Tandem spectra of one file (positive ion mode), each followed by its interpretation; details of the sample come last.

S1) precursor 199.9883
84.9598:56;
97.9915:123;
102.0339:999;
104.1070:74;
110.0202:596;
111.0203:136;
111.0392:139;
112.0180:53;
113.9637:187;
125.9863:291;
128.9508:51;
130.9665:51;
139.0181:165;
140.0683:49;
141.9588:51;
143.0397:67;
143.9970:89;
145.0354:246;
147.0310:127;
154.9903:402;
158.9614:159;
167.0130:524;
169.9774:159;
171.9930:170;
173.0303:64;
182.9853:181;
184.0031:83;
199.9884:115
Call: Likely inorganic or metal-containing ion. This scan alone may not settle the call. Estimated probability 0.78.

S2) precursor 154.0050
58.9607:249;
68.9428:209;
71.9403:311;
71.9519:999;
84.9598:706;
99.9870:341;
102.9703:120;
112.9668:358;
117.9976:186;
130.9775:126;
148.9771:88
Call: Likely inorganic or metal-containing ion. Estimated probability 0.80.

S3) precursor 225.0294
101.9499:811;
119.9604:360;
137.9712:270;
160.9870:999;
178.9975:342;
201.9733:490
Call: Likely inorganic or metal-containing ion. Estimated probability 0.80.

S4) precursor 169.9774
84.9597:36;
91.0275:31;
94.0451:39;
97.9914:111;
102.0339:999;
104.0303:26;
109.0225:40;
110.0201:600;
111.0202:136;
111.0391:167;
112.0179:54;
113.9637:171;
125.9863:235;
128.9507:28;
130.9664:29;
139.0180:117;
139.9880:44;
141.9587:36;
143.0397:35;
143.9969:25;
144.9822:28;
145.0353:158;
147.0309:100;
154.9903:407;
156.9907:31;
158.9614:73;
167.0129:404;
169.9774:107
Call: Likely inorganic or metal-containing ion. This scan alone may not settle the call. Estimated probability 0.78.

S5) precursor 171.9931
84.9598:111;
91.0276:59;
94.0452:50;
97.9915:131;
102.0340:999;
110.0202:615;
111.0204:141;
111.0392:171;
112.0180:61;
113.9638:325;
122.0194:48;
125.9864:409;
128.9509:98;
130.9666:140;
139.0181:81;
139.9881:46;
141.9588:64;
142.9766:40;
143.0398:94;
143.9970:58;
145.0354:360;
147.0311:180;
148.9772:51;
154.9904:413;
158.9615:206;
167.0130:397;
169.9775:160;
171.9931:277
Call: Likely inorganic or metal-containing ion. This scan alone may not settle the call. Estimated probability 0.78.

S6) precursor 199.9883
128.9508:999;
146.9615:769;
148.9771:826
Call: Likely inorganic or metal-containing ion. This scan alone may not settle the call. Estimated probability 0.78.

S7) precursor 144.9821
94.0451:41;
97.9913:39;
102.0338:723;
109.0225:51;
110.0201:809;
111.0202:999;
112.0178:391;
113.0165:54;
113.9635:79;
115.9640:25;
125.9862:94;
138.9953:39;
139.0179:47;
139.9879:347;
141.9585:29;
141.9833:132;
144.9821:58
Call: Likely inorganic or metal-containing ion. This scan alone may not settle the call. Estimated probability 0.78.

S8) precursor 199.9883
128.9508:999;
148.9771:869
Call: Likely inorganic or metal-containing ion. This scan alone may not settle the call. Estimated probability 0.78.

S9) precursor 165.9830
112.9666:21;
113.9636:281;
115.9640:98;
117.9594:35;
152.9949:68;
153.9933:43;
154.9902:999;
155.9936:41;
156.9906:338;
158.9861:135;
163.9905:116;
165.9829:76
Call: Likely inorganic or metal-containing ion. This scan alone may not settle the call. Estimated probability 0.78.

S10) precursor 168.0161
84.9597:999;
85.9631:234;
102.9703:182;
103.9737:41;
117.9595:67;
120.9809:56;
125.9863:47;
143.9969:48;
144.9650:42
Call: Likely inorganic or metal-containing ion. Estimated probability 0.80.

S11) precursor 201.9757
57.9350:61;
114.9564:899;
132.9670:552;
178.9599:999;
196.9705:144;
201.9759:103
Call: Likely inorganic or metal-containing ion. Estimated probability 0.80.

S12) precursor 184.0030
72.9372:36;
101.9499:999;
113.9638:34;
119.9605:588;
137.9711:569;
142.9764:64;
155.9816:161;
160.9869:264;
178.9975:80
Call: Likely inorganic or metal-containing ion. Estimated probability 0.80.

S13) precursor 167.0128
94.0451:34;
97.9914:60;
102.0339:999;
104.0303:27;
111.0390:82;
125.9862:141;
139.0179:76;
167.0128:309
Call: Likely inorganic or metal-containing ion. This scan alone may not settle the call. Estimated probability 0.78.

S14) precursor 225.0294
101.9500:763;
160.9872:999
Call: Likely inorganic or metal-containing ion. This scan alone may not settle the call. Estimated probability 0.78.
